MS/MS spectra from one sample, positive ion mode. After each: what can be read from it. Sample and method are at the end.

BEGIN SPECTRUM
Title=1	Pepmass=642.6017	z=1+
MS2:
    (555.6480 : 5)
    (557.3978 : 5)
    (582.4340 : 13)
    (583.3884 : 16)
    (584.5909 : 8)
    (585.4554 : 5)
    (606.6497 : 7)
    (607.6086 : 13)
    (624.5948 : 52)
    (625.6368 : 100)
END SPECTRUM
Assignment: Ion formula probably C39H80NO5+. Observed at 81.0 min.

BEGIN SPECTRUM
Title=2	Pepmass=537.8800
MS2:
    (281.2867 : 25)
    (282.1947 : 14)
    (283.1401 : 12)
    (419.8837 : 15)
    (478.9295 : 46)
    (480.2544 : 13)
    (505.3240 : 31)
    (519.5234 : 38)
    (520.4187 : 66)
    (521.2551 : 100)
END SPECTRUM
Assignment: Likely inorganic or metal-containing ion. This scan alone may not settle the call. Estimated probability 0.78. Observed at 81.1 min.

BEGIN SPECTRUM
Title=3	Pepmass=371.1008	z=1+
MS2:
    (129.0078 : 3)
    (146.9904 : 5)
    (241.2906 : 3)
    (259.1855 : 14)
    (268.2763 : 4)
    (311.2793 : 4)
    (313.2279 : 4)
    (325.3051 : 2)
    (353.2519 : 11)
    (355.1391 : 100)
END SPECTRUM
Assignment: Likely siloxane background ion. This scan alone may not settle the call. Estimated probability 0.93. Observed at 81.1 min.

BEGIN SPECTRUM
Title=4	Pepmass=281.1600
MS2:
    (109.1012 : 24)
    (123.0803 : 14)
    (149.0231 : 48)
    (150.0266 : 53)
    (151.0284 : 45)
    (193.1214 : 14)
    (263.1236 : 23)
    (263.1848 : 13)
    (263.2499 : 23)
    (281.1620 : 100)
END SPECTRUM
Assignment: Unassigned. Observed at 81.1 min.

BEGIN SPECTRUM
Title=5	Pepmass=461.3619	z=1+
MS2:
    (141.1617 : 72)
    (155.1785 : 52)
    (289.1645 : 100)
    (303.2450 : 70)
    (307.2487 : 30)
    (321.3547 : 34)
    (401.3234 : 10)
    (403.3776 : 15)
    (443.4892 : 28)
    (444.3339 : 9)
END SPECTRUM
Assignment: Small ions: 155.1785 C11H23+. Observed at 81.2 min.

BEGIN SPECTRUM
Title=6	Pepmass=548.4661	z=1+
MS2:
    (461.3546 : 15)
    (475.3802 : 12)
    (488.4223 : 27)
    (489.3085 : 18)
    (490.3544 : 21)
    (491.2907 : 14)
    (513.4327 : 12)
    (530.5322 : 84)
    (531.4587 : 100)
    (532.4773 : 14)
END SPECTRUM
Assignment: Ion formula probably C34H62NO4+. Observed at 81.2 min.

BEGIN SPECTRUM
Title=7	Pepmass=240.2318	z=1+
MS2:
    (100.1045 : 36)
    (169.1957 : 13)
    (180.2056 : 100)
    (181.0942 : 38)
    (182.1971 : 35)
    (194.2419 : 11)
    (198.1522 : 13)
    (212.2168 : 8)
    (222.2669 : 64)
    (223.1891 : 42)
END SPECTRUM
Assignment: Ion formula probably C15H30NO+. Some main peaks are unassigned, so the spectrum may be mixed. Observed at 81.3 min.

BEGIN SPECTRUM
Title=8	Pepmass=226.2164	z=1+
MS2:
    (98.0966 : 7) <C6H12N+>
    (100.1122 : 10) <C6H14N+>
    (123.1169 : 2) <C9H15+>
    (127.1117 : 2) <C8H15O+ loss of C6H13N>
    (141.1273 : 2) <C9H17O+ loss of C5H11N>
    (142.1228 : 2) <C8H16NO+ loss of C6H12>
    (166.1590 : 22) <C11H20N+ loss of C3H8O>
    (167.1541 : 3)
    (208.1694 : 3)
    (226.2165 : 100) <precursor>
END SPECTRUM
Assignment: Likely formula C14H27NO ([M+H]+, ion C14H28NO+). Estimated probability 0.86. Observed at 81.3 min.

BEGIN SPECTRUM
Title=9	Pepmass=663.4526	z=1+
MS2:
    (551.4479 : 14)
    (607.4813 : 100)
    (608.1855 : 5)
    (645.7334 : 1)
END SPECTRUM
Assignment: Ion formula C42H64O4P+; adduct and structure open. This scan alone may not settle the call. Some main peaks are unassigned, so the spectrum may be mixed. Observed at 81.4 min.

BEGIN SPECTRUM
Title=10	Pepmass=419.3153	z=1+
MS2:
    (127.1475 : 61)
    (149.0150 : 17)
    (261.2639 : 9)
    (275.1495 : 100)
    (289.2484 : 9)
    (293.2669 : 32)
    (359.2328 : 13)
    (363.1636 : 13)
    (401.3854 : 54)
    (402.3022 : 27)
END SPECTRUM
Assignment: Ion formula probably C26H43O4+. This scan alone may not settle the call. Some main peaks are unassigned, so the spectrum may be mixed. Observed at 81.4 min.

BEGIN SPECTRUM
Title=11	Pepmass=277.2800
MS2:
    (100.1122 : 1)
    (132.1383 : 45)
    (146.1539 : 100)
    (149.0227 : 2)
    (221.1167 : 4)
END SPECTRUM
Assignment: No confident match or formula. Observed at 81.6 min.

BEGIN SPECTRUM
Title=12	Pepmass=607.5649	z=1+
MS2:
    (95.0856 : 35) <C7H11+>
    (97.1012 : 20) <C7H13+>
    (109.1012 : 27) <C8H13+>
    (111.1169 : 12) <C8H15+>
    (123.1168 : 17) <C9H15+>
    (137.1324 : 8) <C10H17+>
    (249.2577 : 4) <C18H33+>
    (267.2682 : 17) <C18H35O+>
    (495.2657 : 12)
    (607.5621 : 100) <precursor>
END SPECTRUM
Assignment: Ion formula C39H75O4+; adduct and structure open. Likely class: Glycerolipids. Estimated probability 1.00. Observed at 81.6 min.

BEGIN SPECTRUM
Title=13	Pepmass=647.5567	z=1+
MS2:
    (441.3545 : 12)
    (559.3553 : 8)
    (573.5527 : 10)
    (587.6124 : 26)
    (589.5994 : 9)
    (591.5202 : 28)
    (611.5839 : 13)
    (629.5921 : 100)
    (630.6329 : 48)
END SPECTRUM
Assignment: Ion formula C39H76NaO5+; adduct and structure open. This scan alone may not settle the call. Observed at 81.8 min.

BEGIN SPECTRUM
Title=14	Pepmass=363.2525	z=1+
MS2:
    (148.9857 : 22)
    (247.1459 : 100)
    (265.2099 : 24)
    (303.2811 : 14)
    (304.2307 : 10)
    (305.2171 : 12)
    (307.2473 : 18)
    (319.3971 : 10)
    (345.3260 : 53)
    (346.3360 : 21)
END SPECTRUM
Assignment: Ion formula probably C22H35O4+. Some main peaks are unassigned, so the spectrum may be mixed. Observed at 81.9 min.

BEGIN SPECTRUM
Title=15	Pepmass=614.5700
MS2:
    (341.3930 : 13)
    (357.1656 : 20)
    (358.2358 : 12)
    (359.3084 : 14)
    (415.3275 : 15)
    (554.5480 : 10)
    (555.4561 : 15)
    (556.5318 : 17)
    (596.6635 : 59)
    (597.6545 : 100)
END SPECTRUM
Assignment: Ion formula probably C37H76NO5+. Observed at 81.9 min.

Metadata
Organism or sample type: Mus musculus; MERS coronavirus
Instrument: LTQ Orbitrap Velos
Preparation in this study: MPLEx chloroform/methanol extraction of lung homogenate; lipid (organic) phase analysed by LC-MS/MS on an LTQ Orbitrap Velos, positive mode, HSS T3 column.
Sample metadata: strain: C57BL/6J-hDPP4; treatment: icMERS-CoV MA1 infection, 5x10^4 pfu; material: lung; time: day 7; dose: 5x10^4 pfu; method: lipidomics LC-MS/MS positive mode, LTQ Orbitrap Velos, HSS T3
Dataset: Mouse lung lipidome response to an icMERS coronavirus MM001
